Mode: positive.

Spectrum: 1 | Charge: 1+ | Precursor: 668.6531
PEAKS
264.269 29 = C18H34N+; 265.270 16; 282.280 47 = C18H36NO+; 283.264 54 = C18H35O2+; 300.290 49 = C18H38NO2+; 301.294 21
311.295 55 = C20H39O2+; 318.301 20 = C18H40NO3+; 632.630 23; 650.641 100
//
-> Composition C42H86NO4+; not identified further. Likely class: Sphingolipids. (p = 1.00). tR 3785 s.

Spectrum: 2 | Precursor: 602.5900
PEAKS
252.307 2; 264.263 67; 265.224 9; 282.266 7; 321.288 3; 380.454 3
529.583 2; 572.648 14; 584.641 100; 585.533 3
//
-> Composition C40H76NO2+; not identified further. This scan alone may not settle the call. Some main peaks are unassigned, so the spectrum may be mixed. tR 3740 s.

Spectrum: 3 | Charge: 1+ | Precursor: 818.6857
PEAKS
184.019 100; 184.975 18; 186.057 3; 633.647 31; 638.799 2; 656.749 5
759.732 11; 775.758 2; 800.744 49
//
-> Best ion formula, uncertain: C50H92NO7+. This scan alone may not settle the call. Some main peaks are unassigned, so the spectrum may be mixed. tR 3738 s.

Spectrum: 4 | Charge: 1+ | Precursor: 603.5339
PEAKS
95.086 45 = C7H11+; 97.101 29 = C7H13+; 109.102 32 = C8H13+; 121.102 26 = C9H13+; 135.117 28 = C10H15+; 149.133 15 = C11H17+
247.243 15 = C18H31+; 264.269 59; 265.269 38; 603.536 100 = C39H71O4+ (precursor)
//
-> Best ion formula, uncertain: C39H71O4+. This scan alone may not settle the call. (p = 0.80). tR 3737 s.

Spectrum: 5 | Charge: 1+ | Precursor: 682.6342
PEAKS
252.269 11 = C17H34N+; 264.269 42 = C18H34N+; 265.253 20 = C18H33O+; 282.280 100 = C18H36NO+; 300.290 48 = C18H38NO2+; 318.301 7 = C18H40NO3+
424.379 6 = C26H50NO3+; 628.604 6 = C42H78NO2+ (loss of 3 H2O); 646.614 35 = C42H80NO3+ (loss of 2 H2O); 664.625 84 = C42H82NO4+ (loss of H2O)
//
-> Tentatively the lipid Cer 42:1;O4 (C42H83NO5, [M+H]+). (p = 0.55). tR 3736 s.

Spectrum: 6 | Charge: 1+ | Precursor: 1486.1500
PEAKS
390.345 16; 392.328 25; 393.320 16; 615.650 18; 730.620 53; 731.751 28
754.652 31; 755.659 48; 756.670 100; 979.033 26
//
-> Best ion formula, uncertain: C82H164N2NaO14P2+. Another ion of the same compound would help confirm this. Some main peaks are unassigned, so the spectrum may be mixed. tR 3700 s.

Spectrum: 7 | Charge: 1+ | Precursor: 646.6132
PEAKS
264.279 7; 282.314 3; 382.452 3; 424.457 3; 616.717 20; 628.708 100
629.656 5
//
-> Composition C42H80NO3+; not identified further. This scan alone may not settle the call. Some main peaks are unassigned, so the spectrum may be mixed. tR 3694 s.

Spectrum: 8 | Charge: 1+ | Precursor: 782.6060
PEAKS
294.334 2; 364.295 4; 390.368 8; 391.394 37 = C27H51O+; 392.331 100; 393.327 4
419.378 2; 641.650 3; 764.697 19
//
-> Best ion formula, uncertain: C45H85NO7P+. (p = 0.72). tR 3791 s.

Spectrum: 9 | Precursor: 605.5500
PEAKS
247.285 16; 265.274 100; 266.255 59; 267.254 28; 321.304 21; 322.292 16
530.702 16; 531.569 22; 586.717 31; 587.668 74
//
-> Composition C39H73O4+; not identified further. This scan alone may not settle the call. tR 3744 s.

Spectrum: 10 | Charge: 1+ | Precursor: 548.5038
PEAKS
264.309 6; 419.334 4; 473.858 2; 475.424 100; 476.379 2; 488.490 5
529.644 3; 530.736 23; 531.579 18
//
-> Best ion formula, uncertain: C35H66NO3+. This scan alone may not settle the call. Some main peaks are unassigned, so the spectrum may be mixed. tR 3783 s.

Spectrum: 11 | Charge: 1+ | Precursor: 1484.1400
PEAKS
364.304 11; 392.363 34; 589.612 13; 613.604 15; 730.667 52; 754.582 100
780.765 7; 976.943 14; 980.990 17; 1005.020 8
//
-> Best ion formula, uncertain: C84H161N2O14P2+. Another ion of the same compound would help confirm this. Some main peaks are unassigned, so the spectrum may be mixed. tR 3697 s.

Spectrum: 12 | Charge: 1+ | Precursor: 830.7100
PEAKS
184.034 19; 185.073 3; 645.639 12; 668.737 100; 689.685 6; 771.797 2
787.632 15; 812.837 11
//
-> Best ion formula, uncertain: C47H97N3O6P+. Another ion of the same compound would help confirm this. tR 3782 s.

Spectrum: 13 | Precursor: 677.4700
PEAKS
383.141 5 = C22H24O4P+; 439.204 16 = C26H32O4P+; 495.267 2; 509.282 25 = C31H42O4P+; 565.345 100 = C35H50O4P+; 621.408 18 = C39H58O4P+ (loss of C4H8)
//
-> Best ion formula, uncertain: C43H66O4P+. (p = 0.52). tR 3754 s.

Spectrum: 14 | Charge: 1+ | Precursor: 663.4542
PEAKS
439.204 11 = C26H32O4P+; 495.266 100 = C30H40O4P+; 551.329 87 = C34H48O4P+; 607.392 37 = C38H56O4P+ (loss of C4H8); 663.454 8 = C42H64O4P+ (precursor)
//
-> [M+H]+ of C42H63O4P, probably Tris(2,4-di-tert-butylphenyl)phosphate, CC(C)(C)c1ccc(OP(=O)(Oc2ccc(C(C)(C)C)cc2C(C)(C)C)Oc2ccc(C(C)(C)C)cc2C(C)(C)C)c(C(C)(C)C)c1. (p = 0.80). tR 3706 s.
Possible structures for C42H63O4P [M+H]+ (probability): Tris(2,4-di-tert-butylphenyl)phosphate, CC(C)(C)c1ccc(OP(=O)(Oc2ccc(C(C)(C)C)cc2C(C)(C)C)Oc2ccc(C(C)(C)C)cc2C(C)(C)C)c(C(C)(C)C)c1: 80%; tris(3,5-ditert-butylphenyl) phosphate, CC(C)(C)c1cc(OP(=O)(Oc2cc(C(C)(C)C)cc(C(C)(C)C)c2)Oc2cc(C(C)(C)C)cc(C(C)(C)C)c2)cc(C(C)(C)C)c1: 4%; none of these: 16%

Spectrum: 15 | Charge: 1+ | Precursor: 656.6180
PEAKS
252.269 10 = C17H34N+; 264.269 47 = C18H34N+; 265.253 19 = C18H33O+; 282.280 100 = C18H36NO+; 300.290 47 = C18H38NO2+; 318.301 7 = C18H40NO3+
356.353 9 = C22H46NO2+; 602.588 5 = C40H76NO2+ (loss of 3 H2O); 620.598 35 = C40H78NO3+ (loss of 2 H2O); 638.609 81 = C40H80NO4+ (loss of H2O)
//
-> Tentatively the lipid Cer 40:0;O4 (C40H81NO5, [M+H]+). (p = 0.55). tR 3739 s.

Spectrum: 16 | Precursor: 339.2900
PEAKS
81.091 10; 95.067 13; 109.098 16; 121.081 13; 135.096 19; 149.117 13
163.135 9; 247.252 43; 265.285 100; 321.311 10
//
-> Composition C21H39O3+; not identified further. This scan alone may not settle the call. Some main peaks are unassigned, so the spectrum may be mixed. tR 3726 s.

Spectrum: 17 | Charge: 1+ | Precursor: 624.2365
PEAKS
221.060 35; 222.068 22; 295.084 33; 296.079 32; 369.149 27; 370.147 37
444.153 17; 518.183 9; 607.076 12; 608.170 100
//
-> Reads as siloxane background ion. This scan alone may not settle the call. (p = 0.93). tR 3731 s.

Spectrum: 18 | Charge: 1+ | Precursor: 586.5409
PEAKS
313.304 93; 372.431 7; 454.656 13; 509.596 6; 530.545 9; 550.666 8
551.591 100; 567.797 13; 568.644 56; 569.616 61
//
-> Best ion formula, uncertain: C35H72NO5+. This scan alone may not settle the call. Some main peaks are unassigned, so the spectrum may be mixed. tR 3710 s.

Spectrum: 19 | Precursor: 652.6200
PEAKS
252.269 9 = C17H34N+; 264.269 65 = C18H34N+; 265.253 27 = C18H33O+; 268.264 8 = C17H34NO+; 282.280 98 = C18H36NO+; 286.275 9 = C17H36NO2+
300.291 91 = C18H38NO2+; 318.301 33 = C18H40NO3+; 616.604 27 = C41H78NO2+ (loss of 2 H2O); 634.614 100 = C41H80NO3+ (loss of H2O)
//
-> Tentatively the lipid Cer 41:1;O3 (C41H81NO4, [M+H]+). (p = 0.54). tR 3735 s.

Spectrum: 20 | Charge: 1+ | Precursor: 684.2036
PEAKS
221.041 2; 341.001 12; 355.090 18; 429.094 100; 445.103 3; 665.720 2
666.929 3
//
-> Reads as siloxane background ion. This scan alone may not settle the call. (p = 0.93). tR 3696 s.

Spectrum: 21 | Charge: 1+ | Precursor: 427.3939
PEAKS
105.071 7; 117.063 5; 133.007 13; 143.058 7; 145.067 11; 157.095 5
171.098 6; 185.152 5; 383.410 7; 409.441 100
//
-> Composition C30H51O+; not identified further. This scan alone may not settle the call. Some main peaks are unassigned, so the spectrum may be mixed. tR 3712 s.

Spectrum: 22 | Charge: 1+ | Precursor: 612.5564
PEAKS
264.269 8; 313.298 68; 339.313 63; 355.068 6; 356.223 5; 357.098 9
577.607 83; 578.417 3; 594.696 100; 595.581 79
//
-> Best ion formula, uncertain: C37H74NO5+. Some main peaks are unassigned, so the spectrum may be mixed. tR 3721 s.

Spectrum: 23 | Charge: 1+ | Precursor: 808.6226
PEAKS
292.320 3; 390.289 100; 391.304 12; 418.350 29; 419.387 42 = C28H51O2+; 625.637 4
628.698 6; 667.687 3; 749.576 24 = C44H80NO6P+•; 790.779 23
//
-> Best ion formula, uncertain: C47H87NO7P+. (p = 0.52). tR 3783 s.

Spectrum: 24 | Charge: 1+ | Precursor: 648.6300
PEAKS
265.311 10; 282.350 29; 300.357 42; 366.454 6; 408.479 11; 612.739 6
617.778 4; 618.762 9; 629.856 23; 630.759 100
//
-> Composition C42H82NO3+; not identified further. This scan alone may not settle the call. Some main peaks are unassigned, so the spectrum may be mixed. tR 3792 s.

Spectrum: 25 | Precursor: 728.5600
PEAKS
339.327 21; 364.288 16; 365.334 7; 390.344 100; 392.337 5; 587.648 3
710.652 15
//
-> Composition C41H79NO7P+; not identified further. This scan alone may not settle the call. tR 3702 s.

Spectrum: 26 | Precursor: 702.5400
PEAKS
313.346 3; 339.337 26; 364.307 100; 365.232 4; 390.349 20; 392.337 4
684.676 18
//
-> Composition C39H77NO7P+; not identified further. This scan alone may not settle the call. tR 3709 s.

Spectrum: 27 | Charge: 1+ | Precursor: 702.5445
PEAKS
313.261 3; 339.279 26; 364.239 100; 365.095 2; 390.278 19 = C20H41NO4P+; 392.288 3
683.943 4; 684.632 18
//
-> Likely the lipid PE O-34:2 (C39H76NO7P, [M+H]+). (p = 0.88). tR 3772 s.

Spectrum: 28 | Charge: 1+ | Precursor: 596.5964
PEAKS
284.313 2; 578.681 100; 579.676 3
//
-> Composition C38H78NO3+; not identified further. This scan alone may not settle the call. Some main peaks are unassigned, so the spectrum may be mixed. tR 3785 s.

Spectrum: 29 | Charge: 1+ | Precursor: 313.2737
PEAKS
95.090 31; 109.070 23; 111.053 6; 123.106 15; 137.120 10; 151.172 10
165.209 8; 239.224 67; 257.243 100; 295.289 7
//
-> Best ion formula, uncertain: C19H37O3+. Some main peaks are unassigned, so the spectrum may be mixed. tR 3716 s.

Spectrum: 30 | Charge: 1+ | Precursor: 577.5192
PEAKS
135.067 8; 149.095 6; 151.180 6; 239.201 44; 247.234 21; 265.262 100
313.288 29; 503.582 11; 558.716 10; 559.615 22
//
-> Composition C37H69O4+; not identified further. This scan alone may not settle the call. tR 3722 s.

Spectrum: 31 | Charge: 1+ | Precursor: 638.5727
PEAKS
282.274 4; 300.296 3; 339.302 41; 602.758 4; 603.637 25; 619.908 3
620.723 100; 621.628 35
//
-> Composition C39H76NO5+; not identified further. This scan alone may not settle the call. Some main peaks are unassigned, so the spectrum may be mixed. tR 3735 s.

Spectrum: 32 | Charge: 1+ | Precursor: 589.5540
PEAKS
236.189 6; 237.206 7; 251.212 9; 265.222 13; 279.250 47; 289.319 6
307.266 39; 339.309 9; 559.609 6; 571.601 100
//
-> Composition C39H73O3+; not identified further. This scan alone may not settle the call. Some main peaks are unassigned, so the spectrum may be mixed. tR 3698 s.

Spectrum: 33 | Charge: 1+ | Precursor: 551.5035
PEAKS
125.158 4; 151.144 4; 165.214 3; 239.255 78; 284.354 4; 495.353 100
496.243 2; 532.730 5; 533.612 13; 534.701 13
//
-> Composition C35H67O4+; not identified further. This scan alone may not settle the call. tR 3710 s.

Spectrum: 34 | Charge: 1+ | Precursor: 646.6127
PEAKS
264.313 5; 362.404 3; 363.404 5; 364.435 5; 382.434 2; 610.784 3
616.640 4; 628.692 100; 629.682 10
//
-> Reads as inorganic or metal-containing ion. (p = 0.80). tR 3771 s.

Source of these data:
Sample origin: Homo sapiens
Instrument: LTQ Orbitrap Velos
Method: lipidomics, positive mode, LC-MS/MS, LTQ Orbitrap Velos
Treatment: icMERS-CoV infection
Extract: MPLEx chloroform/methanol, lipid phase
Material: primary human airway epithelial cells
Time: 48 h
Title: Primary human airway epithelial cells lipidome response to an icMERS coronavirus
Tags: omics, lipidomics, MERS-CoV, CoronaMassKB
